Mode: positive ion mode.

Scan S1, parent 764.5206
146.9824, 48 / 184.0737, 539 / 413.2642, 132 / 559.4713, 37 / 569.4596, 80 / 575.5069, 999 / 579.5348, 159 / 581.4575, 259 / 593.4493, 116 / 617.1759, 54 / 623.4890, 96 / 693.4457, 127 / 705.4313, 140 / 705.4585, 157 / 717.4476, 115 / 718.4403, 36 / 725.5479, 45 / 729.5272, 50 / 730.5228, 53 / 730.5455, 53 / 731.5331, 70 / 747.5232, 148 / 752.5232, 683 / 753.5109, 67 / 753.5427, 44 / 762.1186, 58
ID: C41H76NNaO8P+; most likely C41H76NO8P as [M+Na]+. No structure assigned. Likely class: Glycerophospholipids. A better scan would help confirm this. Confidence 0.87. Eluted at 331 s.
Fragment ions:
- 693.4457 C37H67NaO8P+ (loss of C4H9N)
- 569.4596 C37H61O4+
- 146.9824 C2H5NaO4P+

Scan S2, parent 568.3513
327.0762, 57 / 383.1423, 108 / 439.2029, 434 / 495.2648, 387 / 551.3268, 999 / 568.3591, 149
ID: C34H51NO4P+; most likely C34H47O4P as [M+NH4]+. No structure assigned. Confidence 0.90. Eluted at 338 s.
Fragment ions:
- 568.3591 C34H51NO4P+ precursor
- 551.3268 C34H48O4P+ (loss of NH3)
- 495.2648 C30H40O4P+ (loss of C4H11N)
- 439.2029 C26H32O4P+
- 383.1423 C22H24O4P+
Structure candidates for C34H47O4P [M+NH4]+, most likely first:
- bis(2,4-ditert-butylphenyl) phenyl phosphate, CC(C)(C)c1ccc(OP(=O)(Oc2ccccc2)Oc2ccc(C(C)(C)C)cc2C(C)(C)C)c(C(C)(C)C)c1 0.22
- CC(C)(C)c1ccc(OP(=O)(Oc2ccc(C(C)(C)C)cc2)Oc2ccc(C(C)(C)C)cc2C(C)(C)C)cc1 (in silico) 0.12
- none of these 0.66

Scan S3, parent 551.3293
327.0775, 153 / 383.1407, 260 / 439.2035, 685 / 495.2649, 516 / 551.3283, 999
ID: [M+H]+ of C34H47O4P; best candidate, uncertain: bis(2,4-ditert-butylphenyl) phenyl phosphate, CC(C)(C)c1ccc(OP(=O)(Oc2ccccc2)Oc2ccc(C(C)(C)C)cc2C(C)(C)C)c(C(C)(C)C)c1. Likely class: Organic phosphoric acids and derivatives. Confidence 0.55. Eluted at 335 s.
Fragment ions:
- 551.3283 C34H48O4P+ precursor
- 495.2649 C30H40O4P+ (loss of C4H8)
- 439.2035 C26H32O4P+
- 383.1407 C22H24O4P+
- 327.0775 C18H16O4P+
Structure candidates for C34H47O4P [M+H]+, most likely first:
- bis(2,4-ditert-butylphenyl) phenyl phosphate, CC(C)(C)c1ccc(OP(=O)(Oc2ccccc2)Oc2ccc(C(C)(C)C)cc2C(C)(C)C)c(C(C)(C)C)c1 0.55
- none of these 0.45

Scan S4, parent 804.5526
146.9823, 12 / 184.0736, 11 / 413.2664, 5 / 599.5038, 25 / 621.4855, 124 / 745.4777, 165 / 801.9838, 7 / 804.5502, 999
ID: C44H80NNaO8P+; most likely C44H80NO8P as [M+Na]+. No structure assigned. Likely class: Glycerophospholipids. Confidence 0.74. Eluted at 354 s.
Fragment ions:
- 804.5502 C44H80NNaO8P+ precursor
- 745.4777 C41H71NaO8P+ (loss of C3H9N)
- 146.9823 C2H5NaO4P+

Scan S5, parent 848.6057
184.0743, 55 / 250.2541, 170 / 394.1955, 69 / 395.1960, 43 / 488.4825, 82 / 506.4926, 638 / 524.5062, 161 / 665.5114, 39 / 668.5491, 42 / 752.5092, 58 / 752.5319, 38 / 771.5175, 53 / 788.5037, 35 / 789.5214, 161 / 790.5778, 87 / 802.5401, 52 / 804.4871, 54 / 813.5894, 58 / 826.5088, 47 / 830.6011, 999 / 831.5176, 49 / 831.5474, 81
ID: Probably Hex2Cer 33:1;O2, C45H85NO13, as [M+H]+. Confidence 0.90. Eluted at 332 s.
Fragment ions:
- 830.6011 C45H84NO12+ (loss of H2O)
- 668.5491 C39H74NO7+
- 524.5062 C33H66NO3+
- 506.4926 C33H64NO2+
- 488.4825 C33H62NO+
- 250.2541 C17H32N+

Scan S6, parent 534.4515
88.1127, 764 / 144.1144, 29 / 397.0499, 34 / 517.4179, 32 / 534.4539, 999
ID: Tentative composition C33H60NO4+. A better scan would help confirm this. Confidence 0.82. Eluted at 330 s.
Fragment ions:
- 534.4539 C33H60NO4+ precursor
- 88.1127 C5H14N+

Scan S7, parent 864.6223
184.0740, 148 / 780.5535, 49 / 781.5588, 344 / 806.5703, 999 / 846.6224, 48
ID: Tentative composition C46H88NO13+. The selected precursor is its M+2 isotope peak. Eluted at 345 s.

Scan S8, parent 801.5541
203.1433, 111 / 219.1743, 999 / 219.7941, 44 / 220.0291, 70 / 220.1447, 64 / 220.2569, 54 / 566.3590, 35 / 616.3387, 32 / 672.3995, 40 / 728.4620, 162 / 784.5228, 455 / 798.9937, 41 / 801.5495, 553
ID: [M+NH4]+ of C48H69N3O6; best candidate, uncertain: Irganox 3114, CC(C)(C)c1cc(Cn2c(=O)n(Cc3cc(C(C)(C)C)c(O)c(C(C)(C)C)c3)c(=O)n(Cc3cc(C(C)(C)C)c(O)c(C(C)(C)C)c3)c2=O)cc(C(C)(C)C)c1O. Likely class: Benzene and substituted derivatives. Confidence 0.66. Eluted at 336 s.
Fragment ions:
- 801.5495 C48H73N4O6+ precursor
- 728.4620 C44H62N3O6+ (loss of C4H11N)
- 220.1447 C12H18N3O+
- 219.1743 C15H23O+
- 203.1433 C14H19O+
Structure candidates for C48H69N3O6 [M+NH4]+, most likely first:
- Irganox 3114, CC(C)(C)c1cc(Cn2c(=O)n(Cc3cc(C(C)(C)C)c(O)c(C(C)(C)C)c3)c(=O)n(Cc3cc(C(C)(C)C)c(O)c(C(C)(C)C)c3)c2=O)cc(C(C)(C)C)c1O 0.66
- none of these 0.34

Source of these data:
Species: Homo sapiens
Treatment: peak exercise
Material: plasma
Method: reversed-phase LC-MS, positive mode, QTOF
Clinical group: scleroderma, low risk of PAH
Project: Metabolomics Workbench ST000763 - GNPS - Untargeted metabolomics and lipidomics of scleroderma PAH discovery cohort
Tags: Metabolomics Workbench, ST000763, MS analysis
